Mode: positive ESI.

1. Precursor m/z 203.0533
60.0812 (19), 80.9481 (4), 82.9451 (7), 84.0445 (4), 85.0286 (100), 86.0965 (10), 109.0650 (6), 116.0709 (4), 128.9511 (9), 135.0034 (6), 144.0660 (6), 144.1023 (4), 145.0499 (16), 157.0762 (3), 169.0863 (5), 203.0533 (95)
Small ions: 85.0286 C4H5O2+. Possible markers: 85.0286 (the acylcarnitine marker). RT = 25 s

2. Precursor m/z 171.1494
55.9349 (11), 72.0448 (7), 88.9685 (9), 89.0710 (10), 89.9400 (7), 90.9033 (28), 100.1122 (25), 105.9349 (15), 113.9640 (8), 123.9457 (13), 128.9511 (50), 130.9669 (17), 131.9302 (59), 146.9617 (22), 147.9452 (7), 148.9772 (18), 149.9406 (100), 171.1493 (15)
Best ion formula, uncertain: C9H19N2O+. This scan alone may not settle the call. Some main peaks are unassigned, so the spectrum may be mixed. RT = 26 s

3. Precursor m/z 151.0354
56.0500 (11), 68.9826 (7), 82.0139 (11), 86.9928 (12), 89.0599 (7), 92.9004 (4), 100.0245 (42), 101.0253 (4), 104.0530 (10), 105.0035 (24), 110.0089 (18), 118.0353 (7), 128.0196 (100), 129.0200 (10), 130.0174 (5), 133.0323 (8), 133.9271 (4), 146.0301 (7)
Probably not a sample metabolite as such: magnesium adduct ion, MgC5H7N2O2+. Confidence 0.79. RT = 27 s

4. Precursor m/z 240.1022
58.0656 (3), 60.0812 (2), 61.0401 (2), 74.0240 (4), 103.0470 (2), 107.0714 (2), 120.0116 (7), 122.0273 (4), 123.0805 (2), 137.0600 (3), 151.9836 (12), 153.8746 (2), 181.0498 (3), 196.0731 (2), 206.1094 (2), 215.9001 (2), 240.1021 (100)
Small ions: 74.0240 C2H4NO2+, 60.0812 C3H10N+, 58.0656 C3H8N+. RT = 27 s

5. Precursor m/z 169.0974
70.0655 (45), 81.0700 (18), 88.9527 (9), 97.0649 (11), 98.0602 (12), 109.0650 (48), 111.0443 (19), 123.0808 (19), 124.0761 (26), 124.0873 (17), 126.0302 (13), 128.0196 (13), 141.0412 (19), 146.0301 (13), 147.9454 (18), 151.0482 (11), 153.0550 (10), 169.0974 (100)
Mass differences fit CH3NO to 124.0761. C8H13N2O2+; most likely C8H12N2O2 as [M+H]+. No structure assigned. Confidence 0.76. RT = 28 s.
Structure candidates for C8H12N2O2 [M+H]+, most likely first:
Cyclo(-Ala-Pro), CC1N=C(O)C2CCCN2C1=O: 22%
4-(5-oxopyrrolidin-3-yl)pyrrolidin-2-one, O=C1CC(C2CNC(=O)C2)CN1: 4%
CC1C(=O)NC(=O)C2CCCN12: 4%
something else: 70%

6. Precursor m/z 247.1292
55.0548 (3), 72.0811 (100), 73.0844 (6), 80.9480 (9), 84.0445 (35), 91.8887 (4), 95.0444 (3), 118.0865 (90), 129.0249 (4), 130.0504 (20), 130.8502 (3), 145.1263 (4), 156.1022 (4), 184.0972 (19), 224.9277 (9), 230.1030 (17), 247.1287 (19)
Mass differences fit NH3 to 230.1030, C5H7NO3 to 118.0865. Likely gamma-glutamylvaline, CC(C)C(NC(=O)CCC(N)C(=O)O)C(=O)O (C10H18N2O5, [M+H]+). Confidence 0.70. RT = 28 s.
Structure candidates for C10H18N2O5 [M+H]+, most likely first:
gamma-glutamylvaline, CC(C)C(NC(=O)CCC(N)C(=O)O)C(=O)O: 70%
2-amino-5-[[(1S)-1-carboxybutyl]amino]-5-oxopentanoic acid, CCCC(NC(=O)CCC(N)C(=O)O)C(=O)O: 4%
something else: 26%

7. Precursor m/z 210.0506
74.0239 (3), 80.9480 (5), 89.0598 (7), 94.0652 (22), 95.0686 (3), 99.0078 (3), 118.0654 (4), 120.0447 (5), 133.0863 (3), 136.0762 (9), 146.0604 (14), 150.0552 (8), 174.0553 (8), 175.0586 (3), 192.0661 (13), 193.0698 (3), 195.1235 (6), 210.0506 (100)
Small ions: 99.0078 C4H3O3+, 89.0598 C4H9O2+, 74.0239 C2H4NO2+. Possible markers: 89.0598 (polyethylene glycol unit). RT = 30 s

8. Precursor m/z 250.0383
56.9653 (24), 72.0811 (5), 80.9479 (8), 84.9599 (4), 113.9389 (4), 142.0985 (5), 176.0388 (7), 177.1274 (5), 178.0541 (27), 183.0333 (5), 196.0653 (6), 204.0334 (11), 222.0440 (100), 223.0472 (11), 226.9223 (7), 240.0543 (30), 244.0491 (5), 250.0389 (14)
Probably not a sample metabolite as such: calcium adduct ion, CaC10H12NO4+. Confidence 0.94. RT = 31 s
